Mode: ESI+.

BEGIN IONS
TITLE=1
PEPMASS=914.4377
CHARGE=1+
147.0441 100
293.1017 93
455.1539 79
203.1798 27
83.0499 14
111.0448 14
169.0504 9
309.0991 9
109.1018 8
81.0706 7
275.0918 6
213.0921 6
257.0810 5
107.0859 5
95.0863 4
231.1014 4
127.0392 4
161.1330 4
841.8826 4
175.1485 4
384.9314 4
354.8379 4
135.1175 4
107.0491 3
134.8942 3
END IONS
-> Small ions: 111.0448 C6H7O2+, 109.1018 C8H13+, 83.0499 C5H7O+, 81.0706 C6H9+. Observed at 5.5 min.

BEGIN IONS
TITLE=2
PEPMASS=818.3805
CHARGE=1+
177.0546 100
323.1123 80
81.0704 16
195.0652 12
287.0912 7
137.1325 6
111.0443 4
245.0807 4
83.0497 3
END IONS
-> Likely formula C38H56O18 ([M+NH4]+, ion C38H60NO18+). This ion alone may not settle the call. Observed at 5.7 min.

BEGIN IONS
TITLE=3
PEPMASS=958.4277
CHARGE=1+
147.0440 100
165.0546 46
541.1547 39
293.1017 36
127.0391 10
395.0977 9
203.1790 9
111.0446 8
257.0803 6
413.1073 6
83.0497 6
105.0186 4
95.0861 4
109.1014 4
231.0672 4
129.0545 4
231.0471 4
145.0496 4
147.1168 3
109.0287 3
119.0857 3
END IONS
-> Small ions: 111.0446 C6H7O2+, 83.0497 C5H7O+. Observed at 5.7 min.

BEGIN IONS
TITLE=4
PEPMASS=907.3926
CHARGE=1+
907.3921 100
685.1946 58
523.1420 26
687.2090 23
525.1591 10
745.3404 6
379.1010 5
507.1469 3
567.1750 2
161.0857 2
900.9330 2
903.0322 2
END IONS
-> Mass differences fit C6H10O5 to 745.3404. Likely formula C43H64O19 ([M+Na]+, ion C43H64NaO19+). Likely class: Prenol lipids. Observed at 5.6 min.

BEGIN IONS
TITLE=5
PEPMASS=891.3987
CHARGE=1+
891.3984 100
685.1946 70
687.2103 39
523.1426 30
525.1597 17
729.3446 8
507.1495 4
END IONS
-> Mass differences fit C6H10O5 to 729.3446. Likely formula C43H64O18 ([M+Na]+, ion C43H64NaO18+). Observed at 5.8 min.

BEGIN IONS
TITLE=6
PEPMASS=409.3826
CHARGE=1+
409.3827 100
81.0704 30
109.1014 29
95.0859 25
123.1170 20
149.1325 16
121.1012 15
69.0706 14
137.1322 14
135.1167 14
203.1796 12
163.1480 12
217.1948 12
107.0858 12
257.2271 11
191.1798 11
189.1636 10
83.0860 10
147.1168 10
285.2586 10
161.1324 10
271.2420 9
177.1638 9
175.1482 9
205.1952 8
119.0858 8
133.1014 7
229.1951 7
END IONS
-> Ion formula C30H49+; adduct and structure open. This scan alone may not settle the call. Observed at 5.9 min.

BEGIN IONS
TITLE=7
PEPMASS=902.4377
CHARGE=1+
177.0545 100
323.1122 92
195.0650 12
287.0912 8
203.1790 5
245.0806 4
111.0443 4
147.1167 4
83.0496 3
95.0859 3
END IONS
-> Main product ions: 323.1122 C16H19O7+, 195.0650 C10H11O4+, 177.0545 C10H9O3+. Likely formula C43H64O19 ([M+NH4]+, ion C43H68NO19+). Observed at 5.6 min.

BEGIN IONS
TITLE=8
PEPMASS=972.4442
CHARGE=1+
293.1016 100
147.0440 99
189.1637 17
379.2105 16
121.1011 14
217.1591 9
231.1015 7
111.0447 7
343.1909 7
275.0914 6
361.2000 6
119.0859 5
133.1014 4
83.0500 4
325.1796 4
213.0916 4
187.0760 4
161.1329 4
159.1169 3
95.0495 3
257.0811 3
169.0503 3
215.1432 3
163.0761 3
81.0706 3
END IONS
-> Small ions: 121.1011 C9H13+, 111.0447 C6H7O2+. Observed at 5.5 min.

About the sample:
Organism or sample type: Rhaphiolepis umbellata
Instrument: Orbitrap Fusion
Study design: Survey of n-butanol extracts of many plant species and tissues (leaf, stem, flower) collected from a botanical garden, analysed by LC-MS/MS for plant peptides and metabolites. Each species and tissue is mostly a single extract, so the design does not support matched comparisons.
Setting: botanical garden, adult live plants
Material: leaf
Project: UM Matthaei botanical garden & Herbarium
Tags: Plant peptides
